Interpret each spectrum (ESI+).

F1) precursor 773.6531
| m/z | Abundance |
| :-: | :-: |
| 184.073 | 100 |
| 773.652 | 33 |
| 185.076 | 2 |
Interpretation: Ion C44H90N2O6P+, likely [M+H]+ of C44H89N2O6P; structure open. Observed at 9.8 min.
Peak assignments: 773.652 C44H90N2O6P+ precursor; 184.073 C5H15NO4P+

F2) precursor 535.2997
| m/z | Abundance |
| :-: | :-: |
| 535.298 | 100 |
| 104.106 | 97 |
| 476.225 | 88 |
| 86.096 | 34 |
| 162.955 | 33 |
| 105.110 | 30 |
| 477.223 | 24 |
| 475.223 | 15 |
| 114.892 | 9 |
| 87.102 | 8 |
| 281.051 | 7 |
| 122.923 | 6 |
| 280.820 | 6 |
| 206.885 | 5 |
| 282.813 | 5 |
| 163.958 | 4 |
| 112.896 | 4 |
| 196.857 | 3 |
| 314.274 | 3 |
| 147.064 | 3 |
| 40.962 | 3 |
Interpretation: Neutral losses: C3H9N to 476.225. Fragments with one fitting formula: 104.106 C5H14NO+, 86.096 C5H12N+. No formula scored well. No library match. Observed at 11.3 min.

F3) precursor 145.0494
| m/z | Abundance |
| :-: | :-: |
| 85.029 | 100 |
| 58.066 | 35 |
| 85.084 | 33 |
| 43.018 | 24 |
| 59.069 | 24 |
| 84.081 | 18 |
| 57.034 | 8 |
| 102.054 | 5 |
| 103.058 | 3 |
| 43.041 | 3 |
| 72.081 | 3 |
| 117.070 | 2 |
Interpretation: Neutral losses: C2H4O2 to 85.029. Fragments with one fitting formula: 85.029 C4H5O2+, 57.034 C3H5O+, 43.018 C2H3O+. No formula scored well. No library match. Observed at 14.3 min.

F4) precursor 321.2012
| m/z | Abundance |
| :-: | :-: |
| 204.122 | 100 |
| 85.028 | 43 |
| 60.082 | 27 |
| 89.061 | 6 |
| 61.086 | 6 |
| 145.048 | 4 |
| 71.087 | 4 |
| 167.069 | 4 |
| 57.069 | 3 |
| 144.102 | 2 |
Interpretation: Best ion formula, uncertain: C14H29N2O6+. Observed at 15.1 min.
Peak assignments: 204.122 C9H18NO4+ (C5H11NO2 lost); 167.069 C9H11O3+ (C5H18N2O3 lost); 85.028 C4H5O2+; 71.087 C5H11+; 60.082 C3H10N+

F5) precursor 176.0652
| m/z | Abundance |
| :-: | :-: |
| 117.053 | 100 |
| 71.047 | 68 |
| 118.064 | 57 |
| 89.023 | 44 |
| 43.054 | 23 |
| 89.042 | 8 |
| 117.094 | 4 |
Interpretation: Fragments with one fitting formula: 89.023 C3H5O3+. No formula scored well. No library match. Observed at 15.7 min.

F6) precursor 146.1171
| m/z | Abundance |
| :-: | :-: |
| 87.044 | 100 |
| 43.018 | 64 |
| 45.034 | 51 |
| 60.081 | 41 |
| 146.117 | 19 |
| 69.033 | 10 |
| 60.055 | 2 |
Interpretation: Ion C7H16NO2+, likely [M]+ of C7H16NO2; structure open. Observed at 17.3 min.
Peak assignments: 146.117 C7H16NO2+ precursor; 87.044 C4H7O2+ (C3H9N lost); 69.033 C4H5O+ (C3H11NO lost); 60.081 C3H10N+ (C4H6O2 lost); 45.034 C2H5O+ (C5H11NO lost); 43.018 C2H3O+ (C5H13NO lost)
Structure candidates for C7H16NO2 [M]+, most likely first: Deoxycarnitine, C[N+](C)(C)CCCC(=O)O, p=49%; Acetylcholine, CC(=O)OCC[N+](C)(C)C, p=10%; other, p=41%

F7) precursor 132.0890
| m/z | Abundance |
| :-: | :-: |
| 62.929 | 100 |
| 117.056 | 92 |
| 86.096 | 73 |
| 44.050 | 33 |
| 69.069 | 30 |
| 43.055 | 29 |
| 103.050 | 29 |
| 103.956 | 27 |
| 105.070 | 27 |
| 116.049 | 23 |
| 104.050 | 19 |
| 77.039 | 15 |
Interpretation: Fragments with one fitting formula: 103.050 C3H7N2O2+, 86.096 C5H12N+, 69.069 C5H9+. No formula scored well. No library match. Observed at 19.8 min.

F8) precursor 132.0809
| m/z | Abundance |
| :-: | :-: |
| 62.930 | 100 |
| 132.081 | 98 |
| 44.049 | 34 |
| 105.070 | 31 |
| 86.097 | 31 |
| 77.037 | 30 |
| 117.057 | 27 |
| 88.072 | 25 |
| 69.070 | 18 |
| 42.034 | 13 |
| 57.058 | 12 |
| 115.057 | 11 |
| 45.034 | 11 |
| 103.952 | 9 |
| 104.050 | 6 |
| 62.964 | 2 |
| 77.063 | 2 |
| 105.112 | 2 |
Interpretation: Composition C9H10N+; not identified further. A better scan would help confirm this. Observed at 19.9 min.

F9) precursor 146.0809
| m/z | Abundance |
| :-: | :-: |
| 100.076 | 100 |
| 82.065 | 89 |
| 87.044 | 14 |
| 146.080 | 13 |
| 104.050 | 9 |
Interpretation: Ion C6H12NO3+, likely [M+H]+ of C6H11NO3; structure open. Class: Carboxylic acids and derivatives. Observed at 21.1 min.
Peak assignments: 146.080 C6H12NO3+ precursor; 100.076 C5H10NO+ (CH2O2 lost); 87.044 C4H7O2+ (C2H5NO lost); 82.065 C5H8N+ (CH2O2 + H2O lost)
Structure candidates for C6H11NO3 [M+H]+, most likely first: O=C(O)C1CCC(O)CN1, p=6%; N-butyrylglycine, CCCC(=O)NCC(=O)O, p=5%; 1-amino-3-hydroxy-2-methylcyclobutane-1-carboxylic acid, CC1C(O)CC1(N)C(=O)O, p=4%; other, p=85%

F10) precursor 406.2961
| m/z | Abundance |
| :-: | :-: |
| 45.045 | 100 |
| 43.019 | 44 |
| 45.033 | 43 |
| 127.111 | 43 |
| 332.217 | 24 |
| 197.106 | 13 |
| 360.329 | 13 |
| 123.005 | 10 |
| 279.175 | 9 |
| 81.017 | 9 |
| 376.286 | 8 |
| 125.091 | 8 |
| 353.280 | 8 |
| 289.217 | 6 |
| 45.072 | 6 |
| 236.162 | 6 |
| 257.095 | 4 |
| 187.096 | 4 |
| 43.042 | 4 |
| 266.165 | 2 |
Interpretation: Fragments with one fitting formula: 45.033 C2H5O+, 43.019 C2H3O+. No formula scored well. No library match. Observed at 21.4 min.

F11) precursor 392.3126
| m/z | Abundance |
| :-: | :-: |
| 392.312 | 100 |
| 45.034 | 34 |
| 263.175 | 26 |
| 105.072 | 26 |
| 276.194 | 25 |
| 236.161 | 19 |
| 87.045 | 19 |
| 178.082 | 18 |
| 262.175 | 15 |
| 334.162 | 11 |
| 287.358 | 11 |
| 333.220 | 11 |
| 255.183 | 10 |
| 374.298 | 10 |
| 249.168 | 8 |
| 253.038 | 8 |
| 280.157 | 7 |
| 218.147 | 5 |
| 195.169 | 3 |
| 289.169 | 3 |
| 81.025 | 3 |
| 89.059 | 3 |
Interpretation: Fragments with one fitting formula: 89.059 C4H9O2+, 87.045 C4H7O2+, 45.034 C2H5O+. No formula scored well. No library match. Observed at 21.6 min.

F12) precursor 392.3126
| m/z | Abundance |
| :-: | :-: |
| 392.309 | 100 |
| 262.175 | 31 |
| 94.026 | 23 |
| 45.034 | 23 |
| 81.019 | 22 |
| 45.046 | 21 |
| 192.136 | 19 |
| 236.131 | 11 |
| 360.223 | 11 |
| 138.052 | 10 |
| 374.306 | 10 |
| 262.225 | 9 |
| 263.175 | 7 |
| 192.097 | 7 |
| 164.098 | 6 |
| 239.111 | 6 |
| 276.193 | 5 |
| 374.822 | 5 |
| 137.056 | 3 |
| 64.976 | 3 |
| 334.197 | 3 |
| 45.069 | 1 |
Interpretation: Fragments with one fitting formula: 45.034 C2H5O+. Candidate ion formulas, none certain: C19H42N3O5+ (64% of fragment height). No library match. Observed at 23.4 min.

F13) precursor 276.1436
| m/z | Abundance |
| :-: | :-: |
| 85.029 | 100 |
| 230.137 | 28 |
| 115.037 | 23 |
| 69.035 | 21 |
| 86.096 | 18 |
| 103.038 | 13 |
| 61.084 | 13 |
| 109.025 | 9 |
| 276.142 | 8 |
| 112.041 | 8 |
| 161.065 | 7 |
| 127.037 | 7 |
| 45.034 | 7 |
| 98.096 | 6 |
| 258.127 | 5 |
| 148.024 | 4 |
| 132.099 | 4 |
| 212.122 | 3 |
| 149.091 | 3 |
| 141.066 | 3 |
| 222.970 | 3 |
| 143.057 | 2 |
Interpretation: Ion C12H22NO6+, likely [M+H]+ of C12H21NO6; structure open. Observed at 25.0 min.
Peak assignments: 276.142 C12H22NO6+ precursor; 230.137 C11H20NO4+ (CH2O2 lost); 103.038 C4H7O3+ (C8H15NO3 lost); 98.096 C6H12N+ (C6H10O6 lost); 86.096 C5H12N+ (C7H10O6 lost); 85.029 C4H5O2+ (C8H17NO4 lost); 69.035 C4H5O+; 45.034 C2H5O+

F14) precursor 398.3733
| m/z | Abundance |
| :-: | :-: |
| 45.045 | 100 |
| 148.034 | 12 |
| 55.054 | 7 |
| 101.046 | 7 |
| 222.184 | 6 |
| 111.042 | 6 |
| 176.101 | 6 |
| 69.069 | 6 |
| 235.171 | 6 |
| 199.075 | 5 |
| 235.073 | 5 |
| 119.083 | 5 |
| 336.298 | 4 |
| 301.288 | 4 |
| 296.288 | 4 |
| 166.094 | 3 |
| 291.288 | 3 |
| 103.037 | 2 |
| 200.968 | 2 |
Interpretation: Fragments with one fitting formula: 69.069 C5H9+, 55.054 C4H7+. Candidate ion formulas, none certain: C23H48N3O2+ (59% of fragment height). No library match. Observed at 25.5 min.

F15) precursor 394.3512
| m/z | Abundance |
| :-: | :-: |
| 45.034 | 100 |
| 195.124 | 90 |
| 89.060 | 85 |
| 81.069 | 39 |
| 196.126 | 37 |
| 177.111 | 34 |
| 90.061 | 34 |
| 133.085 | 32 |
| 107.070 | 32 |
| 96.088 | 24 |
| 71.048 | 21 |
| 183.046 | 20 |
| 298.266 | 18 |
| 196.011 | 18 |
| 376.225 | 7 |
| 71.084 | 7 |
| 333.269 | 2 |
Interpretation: Ion C21H48NO5+, likely [M+NH4]+ of C21H44O5; structure open. A better scan would help confirm this. Observed at 27.0 min.
Peak assignments: 195.124 C8H19O5+ (C13H29N lost); 107.070 C4H11O3+; 81.069 C6H9+; 71.048 C4H7O+; 45.034 C2H5O+
Structure candidates for C21H44O5 [M+NH4]+, most likely first: 2-[2-[2-(2-tridecoxyethoxy)ethoxy]ethoxy]ethanol, CCCCCCCCCCCCCOCCOCCOCCOCCO, p=10%; 2-[2-[2-(2-tridecan-7-yloxyethoxy)ethoxy]ethoxy]ethanol, CCCCCCC(CCCCCC)OCCOCCOCCOCCO, p=5%; CCCCCCCCCCCC(C)OCCOCCOCCOCCO (in silico), p=4%; other, p=81%

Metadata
Organism or sample type: Homo sapiens
Acquired on: 6545 Q-TOF LC/MS
Study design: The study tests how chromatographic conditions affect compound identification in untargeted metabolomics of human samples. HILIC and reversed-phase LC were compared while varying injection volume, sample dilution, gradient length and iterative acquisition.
Dose: 10 uL injection
Study: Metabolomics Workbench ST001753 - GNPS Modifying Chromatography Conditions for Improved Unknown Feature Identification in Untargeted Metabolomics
Keywords: GNPS
Repository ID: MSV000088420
